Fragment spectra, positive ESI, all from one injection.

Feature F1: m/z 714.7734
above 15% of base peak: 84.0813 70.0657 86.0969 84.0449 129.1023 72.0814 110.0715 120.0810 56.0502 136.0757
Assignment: Fragments with one fitting formula: 120.0810 C8H10N+, 110.0715 C5H8N3+, 86.0969 C5H12N+, 84.0813 C5H10N+, 84.0449 C4H6NO+, 72.0814 C4H10N+, 70.0657 C4H8N+, 56.0502 C3H6N+. Often a marker: 120.0810 (phenylalanine immonium), 110.0715 (histidine immonium), 86.0969 (leucine or isoleucine immonium); isomers are possible. Formula: undetermined. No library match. Observed at 6.1 min.

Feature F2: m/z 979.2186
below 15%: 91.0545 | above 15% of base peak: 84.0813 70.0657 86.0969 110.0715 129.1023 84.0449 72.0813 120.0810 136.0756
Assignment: Fragments with one fitting formula: 120.0810 C8H10N+, 110.0715 C5H8N3+, 91.0545 C7H7+, 86.0969 C5H12N+, 84.0813 C5H10N+, 84.0449 C4H6NO+, 72.0813 C4H10N+, 70.0657 C4H8N+. Often a marker: 120.0810 (phenylalanine immonium), 110.0715 (histidine immonium), 86.0969 (leucine or isoleucine immonium); isomers are possible. Formula: undetermined. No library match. Observed at 6.1 min.

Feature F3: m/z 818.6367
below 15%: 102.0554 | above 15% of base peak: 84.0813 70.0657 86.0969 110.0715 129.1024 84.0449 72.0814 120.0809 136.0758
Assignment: Fragments with one fitting formula: 120.0809 C8H10N+, 110.0715 C5H8N3+, 102.0554 C4H8NO2+, 86.0969 C5H12N+, 84.0813 C5H10N+, 84.0449 C4H6NO+, 72.0814 C4H10N+, 70.0657 C4H8N+. Often a marker: 120.0809 (phenylalanine immonium), 110.0715 (histidine immonium), 86.0969 (leucine or isoleucine immonium); isomers are possible. Formula: undetermined. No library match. Observed at 6.1 min.

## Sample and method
Organism or sample type: Golden Syrian hamster
MS platform: Q Exactive Plus
Preparation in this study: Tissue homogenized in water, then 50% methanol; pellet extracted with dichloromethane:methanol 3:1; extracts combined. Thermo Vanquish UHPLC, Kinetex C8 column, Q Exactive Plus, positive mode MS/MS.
Sample metadata: material: gut; treatment: no antibiotics; method: C8 column, positive mode, Q Exactive Plus; health: infected with Leishmania donovani
Data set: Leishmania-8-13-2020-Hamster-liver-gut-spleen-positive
